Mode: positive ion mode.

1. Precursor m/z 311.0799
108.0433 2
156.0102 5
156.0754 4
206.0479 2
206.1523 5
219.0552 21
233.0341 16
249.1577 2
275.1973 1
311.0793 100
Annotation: Likely formula C18H15O3P ([M+H]+, ion C18H16O3P+). RT 3.1 min.
Structure candidates for C18H15O3P [M+H]+, most likely first: O=P(c1ccccc1)(c1ccccc1)c1cc(O)ccc1O (0.44) | 4-diphenylphosphorylbenzene-1,3-diol, O=P(c1ccccc1)(c1ccccc1)c1ccc(O)cc1O (0.08) | 4-[(4-hydroxyphenyl)-phenylphosphoryl]phenol, O=P(c1ccccc1)(c1ccc(O)cc1)c1ccc(O)cc1 (0.03) | not listed (0.45)
Fragment ions: 233.0341 = C12H10O3P+ (C6H6 lost) | 311.0793 = C18H16O3P+ (precursor)

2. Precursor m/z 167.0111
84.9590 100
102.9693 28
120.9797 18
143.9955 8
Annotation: Likely inorganic or metal-containing ion. RT 3.1 min.

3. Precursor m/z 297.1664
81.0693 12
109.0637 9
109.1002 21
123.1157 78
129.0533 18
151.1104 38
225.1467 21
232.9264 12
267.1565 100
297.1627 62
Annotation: Losses from the precursor: CH2O to 267.1565, C6H10O4 to 151.1104. Formula candidates: C16H25O5+, score 0.88. Assuming C16H25O5+: fragments: 267.1565 C15H23O4+, 225.1467 C13H21O3+, 151.1104 C10H15O+, 129.0533 C6H9O3+, 123.1157 C9H15+, 109.1002 C8H13+, 109.0637 C7H9O+, 81.0693 C6H9+. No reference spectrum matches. RT 3.2 min.

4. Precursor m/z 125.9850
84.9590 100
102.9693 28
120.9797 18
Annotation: Likely calcium adduct ion: CaC3H4NO2+. RT 3.2 min.

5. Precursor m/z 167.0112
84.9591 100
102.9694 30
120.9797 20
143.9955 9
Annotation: Likely inorganic or metal-containing ion. RT 3.2 min.

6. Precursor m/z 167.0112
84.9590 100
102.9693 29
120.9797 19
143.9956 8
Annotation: Likely inorganic or metal-containing ion. RT 3.3 min.

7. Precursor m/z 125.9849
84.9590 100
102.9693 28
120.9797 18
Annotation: Likely calcium adduct ion: CaC3H4NO2+. RT 3.4 min.

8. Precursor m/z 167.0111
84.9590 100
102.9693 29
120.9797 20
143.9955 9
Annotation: Likely inorganic or metal-containing ion. RT 3.4 min.

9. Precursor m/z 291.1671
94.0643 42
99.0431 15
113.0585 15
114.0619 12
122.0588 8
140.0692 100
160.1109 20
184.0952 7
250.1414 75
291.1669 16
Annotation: Ion formula probably C16H23N2O3+. RT 3.5 min.
Fragment ions: 94.0643 = C6H8N+ | 99.0431 = C5H7O2+ | 113.0585 = C6H9O2+ | 122.0588 = C7H8NO+ | 140.0692 = C7H10NO2+ | 160.1109 = C11H14N+ | 184.0952 = C9H14NO3+ | 250.1414 = C14H20NO3+ (C2H3N lost) | 291.1669 = C16H23N2O3+ (precursor)

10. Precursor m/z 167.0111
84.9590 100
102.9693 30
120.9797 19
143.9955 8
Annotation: Likely inorganic or metal-containing ion. RT 3.5 min.

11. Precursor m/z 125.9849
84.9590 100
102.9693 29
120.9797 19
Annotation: Likely calcium adduct ion: CaC3H4NO2+. RT 3.5 min.

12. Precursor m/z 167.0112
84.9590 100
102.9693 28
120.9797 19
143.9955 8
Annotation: Likely inorganic or metal-containing ion. RT 3.6 min.

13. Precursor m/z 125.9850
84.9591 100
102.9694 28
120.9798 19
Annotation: Likely calcium adduct ion: CaC3H4NO2+. RT 3.6 min.

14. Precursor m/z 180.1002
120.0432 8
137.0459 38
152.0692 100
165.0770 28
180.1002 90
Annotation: [M+H]+ of C10H13NO2; best candidate, uncertain: ethyl 4-(methylamino)benzoate, CCOC(=O)c1ccc(NC)cc1. RT 3.7 min.
Structure candidates for C10H13NO2 [M+H]+, most likely first: ethyl 4-(methylamino)benzoate, CCOC(=O)c1ccc(NC)cc1 (0.54) | not listed (0.46)
Fragment ions: 120.0432 = C7H6NO+ (C3H8O lost) | 137.0459 = C7H7NO2+• | 152.0692 = C8H10NO2+ (C2H4 lost) | 165.0770 = C9H11NO2+• | 180.1002 = C10H14NO2+ (precursor)

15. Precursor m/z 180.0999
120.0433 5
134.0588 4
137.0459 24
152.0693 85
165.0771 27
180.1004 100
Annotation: [M+H]+ of C10H13NO2; best candidate, uncertain: ethyl 4-(methylamino)benzoate, CCOC(=O)c1ccc(NC)cc1. RT 3.9 min.
Structure candidates for C10H13NO2 [M+H]+, most likely first: ethyl 4-(methylamino)benzoate, CCOC(=O)c1ccc(NC)cc1 (0.54) | not listed (0.46)
Fragment ions: 120.0433 = C7H6NO+ (C3H8O lost) | 134.0588 = C8H8NO+ (C2H6O lost) | 137.0459 = C7H7NO2+• | 152.0693 = C8H10NO2+ (C2H4 lost) | 165.0771 = C9H11NO2+• | 180.1004 = C10H14NO2+ (precursor)

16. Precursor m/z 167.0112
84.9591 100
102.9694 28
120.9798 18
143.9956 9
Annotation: Likely inorganic or metal-containing ion. RT 3.9 min.

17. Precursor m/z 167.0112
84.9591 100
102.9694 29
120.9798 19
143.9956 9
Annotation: Likely inorganic or metal-containing ion. RT 4.0 min.

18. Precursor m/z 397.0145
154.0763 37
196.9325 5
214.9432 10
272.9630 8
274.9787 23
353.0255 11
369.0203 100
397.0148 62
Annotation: Losses from the precursor: CO to 369.0203, CO2 to 353.0255. Formula candidates: C19H14BrN2O3+, score 0.33. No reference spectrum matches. RT 4.0 min.

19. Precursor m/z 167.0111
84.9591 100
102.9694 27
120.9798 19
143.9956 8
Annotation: Likely inorganic or metal-containing ion. RT 4.1 min.

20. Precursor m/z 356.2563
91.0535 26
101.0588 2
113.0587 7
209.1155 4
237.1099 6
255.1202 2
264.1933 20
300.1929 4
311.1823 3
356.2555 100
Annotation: Ion formula probably C23H34NO2+. A better scan would help confirm this. RT 4.2 min.
Fragment ions: 91.0535 = C7H7+ | 101.0588 = C5H9O2+ | 113.0587 = C6H9O2+ | 264.1933 = C16H26NO2+ (C7H8 lost) | 300.1929 = C19H26NO2+ (C4H8 lost) | 356.2555 = C23H34NO2+ (precursor)

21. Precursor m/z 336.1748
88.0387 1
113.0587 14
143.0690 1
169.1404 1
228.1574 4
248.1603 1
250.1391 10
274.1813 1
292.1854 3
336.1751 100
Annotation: Ion formula probably C16H27NNaO5+. RT 4.2 min.
Fragment ions: 88.0387 = C3H6NO2+ | 113.0587 = C6H9O2+ | 143.0690 = C7H11O3+ | 228.1574 = C12H22NO3+ | 248.1603 = C13H23NNaO2+ (C3H4O3 lost) | 250.1391 = C12H21NNaO3+ (C4H6O2 lost) | 292.1854 = C15H27NNaO3+ (CO2 lost) | 336.1751 = C16H27NNaO5+ (precursor)

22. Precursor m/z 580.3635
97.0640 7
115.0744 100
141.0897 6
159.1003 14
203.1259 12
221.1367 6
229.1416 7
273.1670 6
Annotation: Ion formula probably C28H54NO11+. RT 4.2 min.
Fragment ions: 97.0640 = C6H9O+ | 115.0744 = C6H11O2+ | 141.0897 = C8H13O2+ | 159.1003 = C8H15O3+ | 203.1259 = C10H19O4+ | 221.1367 = C10H21O5+ | 229.1416 = C12H21O4+ | 273.1670 = C14H25O5+

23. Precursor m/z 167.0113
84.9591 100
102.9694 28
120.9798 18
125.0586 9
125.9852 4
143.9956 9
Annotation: Likely inorganic or metal-containing ion. RT 4.3 min.

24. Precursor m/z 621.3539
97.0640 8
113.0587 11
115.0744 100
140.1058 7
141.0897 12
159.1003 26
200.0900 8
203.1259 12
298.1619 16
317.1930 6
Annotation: Fragments with one fitting formula: 159.1003 C8H15O3+, 141.0897 C8H13O2+, 140.1058 C8H14NO+, 115.0744 C6H11O2+, 113.0587 C6H9O2+, 97.0640 C6H9O+. Formula candidates: C29H53N2O12+, score 0.37. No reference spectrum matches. RT 4.4 min.

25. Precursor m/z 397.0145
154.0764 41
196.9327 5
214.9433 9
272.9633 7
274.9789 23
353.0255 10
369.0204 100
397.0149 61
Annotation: Losses from the precursor: CO to 369.0204, CO2 to 353.0255. Formula candidates: C19H14BrN2O3+, score 0.10. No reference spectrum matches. RT 4.4 min.

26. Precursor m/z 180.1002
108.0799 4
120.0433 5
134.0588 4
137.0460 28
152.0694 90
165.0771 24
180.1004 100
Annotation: [M+H]+ of C10H13NO2; best candidate, uncertain: ethyl 4-(methylamino)benzoate, CCOC(=O)c1ccc(NC)cc1. RT 4.4 min.
Structure candidates for C10H13NO2 [M+H]+, most likely first: ethyl 4-(methylamino)benzoate, CCOC(=O)c1ccc(NC)cc1 (0.54) | not listed (0.46)
Fragment ions: 108.0799 = C7H10N+ (C3H4O2 lost) | 120.0433 = C7H6NO+ (C3H8O lost) | 134.0588 = C8H8NO+ (C2H6O lost) | 137.0460 = C7H7NO2+• | 152.0694 = C8H10NO2+ (C2H4 lost) | 165.0771 = C9H11NO2+• | 180.1004 = C10H14NO2+ (precursor)

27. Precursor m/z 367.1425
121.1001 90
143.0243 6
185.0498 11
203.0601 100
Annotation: Fragments with one fitting formula: 121.1001 C9H13+. Formula candidates: C21H20FN2O3+, score 0.34. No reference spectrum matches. RT 4.4 min.

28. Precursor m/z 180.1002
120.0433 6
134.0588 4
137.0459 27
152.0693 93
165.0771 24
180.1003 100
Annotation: [M+H]+ of C10H13NO2; best candidate, uncertain: ethyl 4-(methylamino)benzoate, CCOC(=O)c1ccc(NC)cc1. RT 4.5 min.
Structure candidates for C10H13NO2 [M+H]+, most likely first: ethyl 4-(methylamino)benzoate, CCOC(=O)c1ccc(NC)cc1 (0.54) | not listed (0.46)
Fragment ions: 120.0433 = C7H6NO+ (C3H8O lost) | 134.0588 = C8H8NO+ (C2H6O lost) | 137.0459 = C7H7NO2+• | 152.0693 = C8H10NO2+ (C2H4 lost) | 165.0771 = C9H11NO2+• | 180.1003 = C10H14NO2+ (precursor)

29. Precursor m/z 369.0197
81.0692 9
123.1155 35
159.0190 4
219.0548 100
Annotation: Likely inorganic or metal-containing ion. A better scan would help confirm this. RT 4.6 min.

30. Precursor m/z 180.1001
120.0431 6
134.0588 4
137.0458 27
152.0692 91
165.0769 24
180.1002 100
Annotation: [M+H]+ of C10H13NO2; best candidate, uncertain: ethyl 4-(methylamino)benzoate, CCOC(=O)c1ccc(NC)cc1. RT 4.7 min.
Structure candidates for C10H13NO2 [M+H]+, most likely first: ethyl 4-(methylamino)benzoate, CCOC(=O)c1ccc(NC)cc1 (0.54) | not listed (0.46)
Fragment ions: 120.0431 = C7H6NO+ (C3H8O lost) | 134.0588 = C8H8NO+ (C2H6O lost) | 137.0458 = C7H7NO2+• | 152.0692 = C8H10NO2+ (C2H4 lost) | 165.0769 = C9H11NO2+• | 180.1002 = C10H14NO2+ (precursor)

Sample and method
Organism: Homo sapiens
Mass spectrometer: Q Exactive
Extract: methanol-water (1:1)
Clinical group: no disease reported
Material: tooth powder
Method: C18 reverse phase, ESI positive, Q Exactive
Dataset: phase2 1000 teeth
